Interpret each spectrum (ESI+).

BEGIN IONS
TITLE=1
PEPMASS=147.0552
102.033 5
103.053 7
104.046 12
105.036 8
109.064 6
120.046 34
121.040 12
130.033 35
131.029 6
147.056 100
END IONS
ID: C8H7N2O+; most likely C8H6N2O as [M+H]+. No structure assigned. Retention time: 83 s.

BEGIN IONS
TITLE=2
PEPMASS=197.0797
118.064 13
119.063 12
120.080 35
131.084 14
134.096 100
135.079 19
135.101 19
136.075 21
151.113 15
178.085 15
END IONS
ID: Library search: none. No formula scored well. Low-mass fragments fit 134.096 C9H12N+, 120.080 C8H10N+, 118.064 C8H8N+. Often a marker: 120.080 (phenylalanine immonium); isomers are possible. Retention time: 69 s.

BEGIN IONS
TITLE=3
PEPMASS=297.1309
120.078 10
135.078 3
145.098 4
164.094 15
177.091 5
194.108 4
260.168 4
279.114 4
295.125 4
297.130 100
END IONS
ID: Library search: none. No formula scored well. Neutral losses: C6H10O5 to 135.078. Retention time: 62 s.

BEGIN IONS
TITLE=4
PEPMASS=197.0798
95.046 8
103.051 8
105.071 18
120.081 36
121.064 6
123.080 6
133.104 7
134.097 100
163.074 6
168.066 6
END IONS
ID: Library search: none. No formula scored well. Low-mass fragments fit 168.066 C8H10NO3+, 134.097 C9H12N+, 120.081 C8H10N+. Often a marker: 120.081 (phenylalanine immonium); isomers are possible. Retention time: 66 s.

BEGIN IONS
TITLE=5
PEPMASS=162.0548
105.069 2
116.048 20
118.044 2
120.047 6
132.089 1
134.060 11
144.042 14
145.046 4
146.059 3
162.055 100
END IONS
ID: Ion formula C9H8NO2+; adduct and structure open. This scan alone may not settle the call. Retention time: 73 s.

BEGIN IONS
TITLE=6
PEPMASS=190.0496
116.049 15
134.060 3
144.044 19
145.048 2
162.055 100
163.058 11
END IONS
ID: Likely Kynurenic acid, O=C(O)c1cc(=O)c2ccccc2[nH]1 (C10H7NO3, [M+H]+). Class: Quinolines and derivatives. Retention time: 75 s.
Peak formulas, by exact mass: m/z 162.055 C9H8NO2+ | m/z 144.044 C9H6NO+ | m/z 116.049 C8H6N+
Candidates for C10H7NO3 [M+H]+, with the chance of each: Kynurenic acid, O=C(O)c1cc(=O)c2ccccc2[nH]1: 80% | 8-hydroxy-2-quinolinecarboxylic acid, O=C(O)c1ccc2cccc(O)c2n1: 5% | other: 15%

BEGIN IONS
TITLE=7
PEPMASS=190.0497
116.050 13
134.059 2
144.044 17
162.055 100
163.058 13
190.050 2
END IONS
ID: Likely Kynurenic acid, O=C(O)c1cc(=O)c2ccccc2[nH]1 (C10H7NO3, [M+H]+). Class: Quinolines and derivatives. Retention time: 62 s.
Peak formulas, by exact mass: m/z 190.050 C10H8NO3+ (precursor) | m/z 162.055 C9H8NO2+ | m/z 144.044 C9H6NO+ | m/z 116.050 C8H6N+
Candidates for C10H7NO3 [M+H]+, with the chance of each: Kynurenic acid, O=C(O)c1cc(=O)c2ccccc2[nH]1: 80% | 8-hydroxy-2-quinolinecarboxylic acid, O=C(O)c1ccc2cccc(O)c2n1: 5% | other: 15%

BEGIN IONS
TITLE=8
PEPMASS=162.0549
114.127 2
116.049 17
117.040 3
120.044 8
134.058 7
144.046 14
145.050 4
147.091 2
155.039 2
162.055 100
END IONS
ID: Ion formula C9H8NO2+; adduct and structure open. This scan alone may not settle the call. Retention time: 70 s.

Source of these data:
Sample origin: Atta texana
MS platform: maXis
Extract: dichloromethane-methanol (2:1)
Method: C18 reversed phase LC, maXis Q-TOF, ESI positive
Material: fungus garden
Setting: fungus garden layer C
Study: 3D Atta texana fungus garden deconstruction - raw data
